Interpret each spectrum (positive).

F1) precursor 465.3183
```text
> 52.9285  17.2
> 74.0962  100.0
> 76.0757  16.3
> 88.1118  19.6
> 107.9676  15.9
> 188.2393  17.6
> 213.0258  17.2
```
Ion formula C25H46NaO6+; adduct and structure open. Another ion of the same compound would help confirm this. Much of the strong signal is not assigned to this ion. The spectrum may be mixed. It comes off at 23.4 min. CE 30.

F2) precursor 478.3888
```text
> 88.1119  100.0 C5H14N+
> 89.1152  1.1
```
Ion formula C29H52NO4+; adduct and structure open. This scan alone may not settle the call. It comes off at 23.4 min. CE 30.

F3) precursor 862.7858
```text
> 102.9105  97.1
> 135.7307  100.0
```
Ion formula C54H104NO6+; adduct and structure open. This scan alone may not settle the call. Much of the strong signal is not assigned to this ion. It comes off at 23.4 min. CE 30.

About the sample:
Source: Caenorhabditis elegans
Acquired on: Thermo Orbitrap ID-X Tribrid
Sample: material: whole worms (day 1 adults); genotype: osm-8(dr170) ptr-23(dr180) double mutant; method: positive mode lipidomics, C18; medium: NGM plates with OP50, 51 mM NaCl; time: day 1 adult; sample source: C.Elegans tissue
Study: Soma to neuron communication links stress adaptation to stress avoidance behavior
